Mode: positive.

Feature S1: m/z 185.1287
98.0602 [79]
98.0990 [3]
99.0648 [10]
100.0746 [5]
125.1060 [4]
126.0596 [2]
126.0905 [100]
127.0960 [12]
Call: Likely N-[3-(2-oxopyrrolidin-1-yl)propyl]acetamide, CC(=O)NCCCN1CCCC1=O (C9H16N2O2, [M+H]+). Likely class: Pyrrolidines. Estimated probability 0.75. Elutes at 0.7 min.
Ranked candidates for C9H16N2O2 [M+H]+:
N-[3-(2-oxopyrrolidin-1-yl)propyl]acetamide, CC(=O)NCCCN1CCCC1=O 0.75
something else 0.25

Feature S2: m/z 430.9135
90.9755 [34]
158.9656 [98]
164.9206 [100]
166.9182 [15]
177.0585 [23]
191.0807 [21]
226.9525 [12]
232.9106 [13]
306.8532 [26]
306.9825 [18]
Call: Likely inorganic or metal-containing ion. Estimated probability 0.80. Elutes at 0.2 min.

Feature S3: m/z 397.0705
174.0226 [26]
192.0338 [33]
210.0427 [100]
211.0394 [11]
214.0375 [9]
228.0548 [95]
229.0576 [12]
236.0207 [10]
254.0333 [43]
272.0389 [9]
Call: Tentative formulas, best first: C16H17N2O8S+ (score 0.12, explains 91%). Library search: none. Elutes at 1.4 min.

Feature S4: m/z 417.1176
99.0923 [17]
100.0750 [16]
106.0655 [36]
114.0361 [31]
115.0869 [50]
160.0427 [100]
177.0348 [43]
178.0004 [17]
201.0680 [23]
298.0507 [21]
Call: Low-mass fragments fit 115.0869 C5H11N2O+, 106.0655 C7H8N+, 99.0923 C5H11N2+. Formula: undetermined. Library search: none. Elutes at 2.9 min.

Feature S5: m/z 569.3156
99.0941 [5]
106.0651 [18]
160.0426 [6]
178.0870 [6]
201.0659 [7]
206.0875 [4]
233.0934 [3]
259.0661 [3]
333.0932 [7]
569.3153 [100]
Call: Tentative composition C24H50NaO13+. This ion alone may not settle the call. Elutes at 3.3 min.

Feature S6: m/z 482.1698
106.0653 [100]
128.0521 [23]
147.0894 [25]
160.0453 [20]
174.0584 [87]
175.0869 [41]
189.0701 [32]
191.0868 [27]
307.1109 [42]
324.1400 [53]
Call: Likely formula C20H27N5O7S ([M+H]+, ion C20H28N5O7S+). Estimated probability 0.76. Elutes at 2.8 min.

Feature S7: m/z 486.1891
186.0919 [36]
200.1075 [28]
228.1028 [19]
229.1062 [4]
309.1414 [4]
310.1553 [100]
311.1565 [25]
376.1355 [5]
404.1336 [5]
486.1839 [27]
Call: [M+H]+ of C24H27N3O8; a weak lead is Cc1nccn1CC1CCc2c(c3cccc(OC4OC(C(=O)O)C(O)C(O)C4O)c3n2C)C1=O or something close to it. Likely class: Indoles and derivatives. Estimated probability 0.61. Elutes at 2.4 min.
Ranked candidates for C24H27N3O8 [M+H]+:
Cc1nccn1CC1CCc2c(c3cccc(OC4OC(C(=O)O)C(O)C(O)C4O)c3n2C)C1=O 0.61
something else 0.39

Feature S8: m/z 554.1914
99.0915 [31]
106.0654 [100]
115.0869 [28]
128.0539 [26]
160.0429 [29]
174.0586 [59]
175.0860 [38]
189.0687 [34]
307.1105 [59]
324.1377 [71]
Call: Low-mass fragments fit 115.0869 C5H11N2O+, 106.0654 C7H8N+, 99.0915 C5H11N2+. Formula: undetermined. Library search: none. Elutes at 2.9 min.

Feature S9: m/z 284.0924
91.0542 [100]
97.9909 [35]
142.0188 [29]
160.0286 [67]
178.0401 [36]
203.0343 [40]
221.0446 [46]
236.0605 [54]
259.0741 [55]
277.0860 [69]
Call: Low-mass fragments fit 91.0542 C7H7+. Possible markers: 91.0542 (benzyl or tropylium). Formula: undetermined. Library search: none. Elutes at 1.6 min.

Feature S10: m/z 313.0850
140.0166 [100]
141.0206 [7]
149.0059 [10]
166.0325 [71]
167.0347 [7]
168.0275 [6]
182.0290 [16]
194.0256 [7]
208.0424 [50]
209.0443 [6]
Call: Likely Acetaminophen mercapturate, CC(=O)Nc1ccc(O)c(SCC(NC(C)=O)C(=O)O)c1 (C13H16N2O5S, [M+H]+). Estimated probability 0.79. Elutes at 1.5 min.
Ranked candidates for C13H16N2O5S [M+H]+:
Acetaminophen mercapturate, CC(=O)Nc1ccc(O)c(SCC(NC(C)=O)C(=O)O)c1 0.79
something else 0.21

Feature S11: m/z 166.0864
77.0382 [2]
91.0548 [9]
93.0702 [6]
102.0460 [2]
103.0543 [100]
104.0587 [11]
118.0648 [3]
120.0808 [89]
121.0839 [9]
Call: Losses from the precursor: CH2O2 to 120.0808. Tentatively Phenylalanine, NC(Cc1ccccc1)C(=O)O (C9H11NO2, [M+H]+). Estimated probability 0.67. Elutes at 0.5 min.
Ranked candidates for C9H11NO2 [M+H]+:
Phenylalanine, NC(Cc1ccccc1)C(=O)O 0.67
something else 0.33

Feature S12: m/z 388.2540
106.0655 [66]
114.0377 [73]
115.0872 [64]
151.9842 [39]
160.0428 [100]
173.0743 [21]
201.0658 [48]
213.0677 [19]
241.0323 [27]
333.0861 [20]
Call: The ion is C16H38NO9+. A better scan would help confirm this. Some main peaks are unassigned, so the spectrum may be mixed. Elutes at 2.8 min.

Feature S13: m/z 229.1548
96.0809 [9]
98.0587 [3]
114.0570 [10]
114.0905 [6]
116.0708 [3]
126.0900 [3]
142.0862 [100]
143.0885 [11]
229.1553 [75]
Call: Tentatively Tmap, CC(C(=O)N1CCCC1C(=O)[O-])[N+](C)(C)C (C11H21N2O3, [M]+). Estimated probability 0.69. Elutes at 0.3 min.
Ranked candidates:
Tmap, CC(C(=O)N1CCCC1C(=O)[O-])[N+](C)(C)C as [M]+ 0.69
C[N+](C)(C)CCC(=O)N1CCCC1C(=O)O as [M]+ (in silico) 0.03
something else 0.28

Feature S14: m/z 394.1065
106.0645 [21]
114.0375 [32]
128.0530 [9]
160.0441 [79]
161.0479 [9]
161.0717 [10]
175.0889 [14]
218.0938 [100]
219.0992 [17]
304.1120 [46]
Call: Likely formula C17H19N3O6S ([M+H]+, ion C17H20N3O6S+). Likely class: Carboxylic acids and derivatives. Estimated probability 0.87. Elutes at 3.1 min.

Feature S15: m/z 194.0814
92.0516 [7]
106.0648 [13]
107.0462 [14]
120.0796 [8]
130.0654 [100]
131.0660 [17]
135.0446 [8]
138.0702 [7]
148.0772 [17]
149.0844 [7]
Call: Losses from the precursor: CH2O2 to 148.0772, CH2O2 + H2O to 130.0654. Tentative composition C10H12NO3+. This ion alone may not settle the call. Estimated probability 0.88. Elutes at 3.2 min.

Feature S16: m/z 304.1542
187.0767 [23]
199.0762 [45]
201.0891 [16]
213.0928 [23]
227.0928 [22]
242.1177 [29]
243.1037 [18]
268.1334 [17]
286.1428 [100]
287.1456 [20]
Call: Losses from the precursor: H2O to 286.1428, 2 H2O to 268.1334. Formula: undetermined. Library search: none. Elutes at 0.9 min.

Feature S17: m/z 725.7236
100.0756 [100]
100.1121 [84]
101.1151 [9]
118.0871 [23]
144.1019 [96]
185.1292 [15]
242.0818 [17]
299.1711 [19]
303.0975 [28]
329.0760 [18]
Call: Low-mass fragments fit 118.0871 C5H12NO2+, 100.1121 C6H14N+. Formula: undetermined. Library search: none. Elutes at 2.5 min.

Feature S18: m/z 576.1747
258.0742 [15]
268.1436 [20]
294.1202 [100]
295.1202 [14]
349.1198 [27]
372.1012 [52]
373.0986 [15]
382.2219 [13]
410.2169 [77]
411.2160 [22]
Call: Losses from the precursor: C8H13NO5 to 373.0986. Formula: undetermined. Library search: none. Elutes at 2.9 min.

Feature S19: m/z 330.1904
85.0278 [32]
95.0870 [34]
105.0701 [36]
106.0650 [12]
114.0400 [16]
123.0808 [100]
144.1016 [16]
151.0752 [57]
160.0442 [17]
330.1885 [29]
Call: Likely formula C16H27NO6 ([M+H]+, ion C16H28NO6+). Estimated probability 0.91. Elutes at 2.6 min.

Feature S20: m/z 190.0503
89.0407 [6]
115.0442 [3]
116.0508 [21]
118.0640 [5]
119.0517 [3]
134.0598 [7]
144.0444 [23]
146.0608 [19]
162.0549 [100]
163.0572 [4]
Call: Losses from the precursor: CO to 162.0549, CO2 to 146.0608, CH2O2 to 144.0444, C2H2O3 to 116.0508. Tentative formulas, best first: C10H8NO3+ (score 0.95, explains 50%). If right, neutral C10H7NO3, [M+H]+. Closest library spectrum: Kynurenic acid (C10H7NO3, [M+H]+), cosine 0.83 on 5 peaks; too weak to name it. Elutes at 1.3 min.

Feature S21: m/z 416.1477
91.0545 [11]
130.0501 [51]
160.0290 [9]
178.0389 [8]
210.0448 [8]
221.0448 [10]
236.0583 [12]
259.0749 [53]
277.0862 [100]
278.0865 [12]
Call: Low-mass fragments fit 130.0501 C5H8NO3+, 91.0545 C7H7+. Formula: undetermined. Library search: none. Elutes at 1.6 min.

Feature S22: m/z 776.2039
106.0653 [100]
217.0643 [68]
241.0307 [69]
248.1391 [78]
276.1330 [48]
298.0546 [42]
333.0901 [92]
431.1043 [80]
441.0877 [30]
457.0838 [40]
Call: Low-mass fragments fit 106.0653 C7H8N+. Formula: undetermined. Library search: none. Elutes at 2.8 min.

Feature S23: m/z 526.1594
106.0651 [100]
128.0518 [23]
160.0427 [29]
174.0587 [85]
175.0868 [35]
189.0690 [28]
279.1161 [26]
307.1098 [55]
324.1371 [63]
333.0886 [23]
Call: Low-mass fragments fit 106.0651 C7H8N+. Formula: undetermined. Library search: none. Elutes at 2.7 min.

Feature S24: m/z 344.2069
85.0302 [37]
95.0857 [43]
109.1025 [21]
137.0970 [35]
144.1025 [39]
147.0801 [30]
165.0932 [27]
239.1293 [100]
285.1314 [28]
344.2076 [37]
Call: Likely the lipid CAR 10:2;O2 (C17H29NO6, [M+H]+). Estimated probability 0.83. Elutes at 3.2 min.

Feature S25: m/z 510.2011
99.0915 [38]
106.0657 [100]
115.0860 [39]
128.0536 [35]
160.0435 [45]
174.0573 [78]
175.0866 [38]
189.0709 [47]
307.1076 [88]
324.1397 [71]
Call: Likely calcium adduct ion: CaC18H38N4O8S+. Estimated probability 0.54. Elutes at 2.9 min.

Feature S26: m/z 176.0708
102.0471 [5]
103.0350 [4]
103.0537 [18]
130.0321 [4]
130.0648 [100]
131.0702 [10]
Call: Losses from the precursor: CH2O2 to 130.0648. Likely Indole-3-acetic acid, O=C(O)Cc1c[nH]c2ccccc12 (C10H9NO2, [M+H]+). Likely class: Indoles and derivatives. Estimated probability 0.71. Elutes at 3.3 min.
Ranked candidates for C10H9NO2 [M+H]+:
Indole-3-acetic acid, O=C(O)Cc1c[nH]c2ccccc12 0.71
something else 0.29

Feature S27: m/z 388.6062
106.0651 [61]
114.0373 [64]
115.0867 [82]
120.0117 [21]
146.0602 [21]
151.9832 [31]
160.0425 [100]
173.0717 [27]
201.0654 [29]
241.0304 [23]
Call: Low-mass fragments fit 115.0867 C5H11N2O+, 106.0651 C7H8N+. Formula: undetermined. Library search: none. Elutes at 2.8 min.

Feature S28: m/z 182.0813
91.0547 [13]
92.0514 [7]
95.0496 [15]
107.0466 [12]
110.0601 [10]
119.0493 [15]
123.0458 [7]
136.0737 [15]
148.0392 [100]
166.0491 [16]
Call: Likely Tyrosine, NC(Cc1ccc(O)cc1)C(=O)O (C9H11NO3, [M+H]+). Likely class: Carboxylic acids and derivatives. Estimated probability 0.72. Elutes at 0.4 min.
Ranked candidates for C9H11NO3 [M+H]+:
Tyrosine, NC(Cc1ccc(O)cc1)C(=O)O 0.72
something else 0.28

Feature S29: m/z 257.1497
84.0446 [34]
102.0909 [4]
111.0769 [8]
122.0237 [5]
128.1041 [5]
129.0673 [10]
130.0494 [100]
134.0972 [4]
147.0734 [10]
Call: Likely formula C12H20N2O4 ([M+H]+, ion C12H21N2O4+). Estimated probability 0.71. Elutes at 2.9 min.
Ranked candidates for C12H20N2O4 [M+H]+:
N(2)-[(2E)-3-methylhex-2-enoyl]-glutamine, CCCC(C)=CC(=O)NC(CCC(N)=O)C(=O)O 0.17
5-amino-2-(hept-2-enoylamino)-5-oxopentanoic acid, CCCCC=CC(=O)NC(CCC(N)=O)C(=O)O (in silico) 0.06
something else 0.77

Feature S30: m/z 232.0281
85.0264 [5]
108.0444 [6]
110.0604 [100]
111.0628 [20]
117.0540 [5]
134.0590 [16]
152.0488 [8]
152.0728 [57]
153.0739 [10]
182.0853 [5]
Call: Tentative composition C8H10NO5S+. This spectrum alone may not be enough to confirm it. Elutes at 0.6 min.

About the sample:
Organism or sample type: Homo sapiens
Acquired on: maXis
Material: plasma
Dataset: S aureus infection biomarkers
Keywords: GNPS, Metabolomics, plasma, human
MassIVE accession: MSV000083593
